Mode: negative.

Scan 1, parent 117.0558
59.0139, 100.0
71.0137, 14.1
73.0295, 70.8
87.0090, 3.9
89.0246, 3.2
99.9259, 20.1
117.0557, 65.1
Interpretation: [M-H]- of C5H10O3; best candidate, uncertain: 3-hydroxyisovaleric acid, CC(C)(O)CC(=O)O. Estimated probability 0.66. Eluted at 4.4 min. Energy setting: 33.
Annotated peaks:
- 59.0139 = C2H3O2-
- 71.0137 = C3H3O2-
- 73.0295 = C3H5O2-
- 117.0557 = C5H9O3- (precursor)
Chance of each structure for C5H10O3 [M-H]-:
- 3-hydroxyisovaleric acid, CC(C)(O)CC(=O)O 0.66
- 3-hydroxypentanoic acid, CCC(O)CC(=O)O 0.05
- other 0.29

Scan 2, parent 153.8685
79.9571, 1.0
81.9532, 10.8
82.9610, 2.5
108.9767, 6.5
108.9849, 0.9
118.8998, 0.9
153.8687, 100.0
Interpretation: Likely inorganic or metal-containing ion. Estimated probability 0.65. The spectrum may be mixed. Eluted at 4.5 min. Energy setting: 33.

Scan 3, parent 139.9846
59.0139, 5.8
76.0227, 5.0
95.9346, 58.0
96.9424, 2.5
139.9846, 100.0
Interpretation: [M-H]- of C2H7NO2S2; best candidate, uncertain: [hydroxysulfonothioyl(methyl)amino]methane, CN(C)S(=O)(O)=S. Estimated probability 0.51. Eluted at 4.5 min. Energy setting: 33.
Annotated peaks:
- 59.0139 = C2H3O2-
- 76.0227 = C2H6NS-
- 96.9424 = HO2S2-
- 139.9846 = C2H6NO2S2- (precursor)
Chance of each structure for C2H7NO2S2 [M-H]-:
- [hydroxysulfonothioyl(methyl)amino]methane, CN(C)S(=O)(O)=S 0.51
- Thiotaurine, NCCS(=O)(O)=S 0.12
- (hydroxysulfonothioylamino)ethane, CCNS(=O)(O)=S 0.04
- other 0.33

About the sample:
Mass spectrometer: Thermo Orbitrap Exploris 120
Preparation in this study: 25 mg colon homogenized in cold 80% methanol, dried, reconstituted; HILIC (BEH Amide) LC on Orbitrap Exploris 120, negative ESI, m/z 70-1050; pooled QC injected every 10 runs.
Run type: pooled QC
This injection: material: Colon; chromatography: HILIC; ACQUITY UPLC BEH Amide (150 x 2.1 mm, 1.7 μm)
Dataset: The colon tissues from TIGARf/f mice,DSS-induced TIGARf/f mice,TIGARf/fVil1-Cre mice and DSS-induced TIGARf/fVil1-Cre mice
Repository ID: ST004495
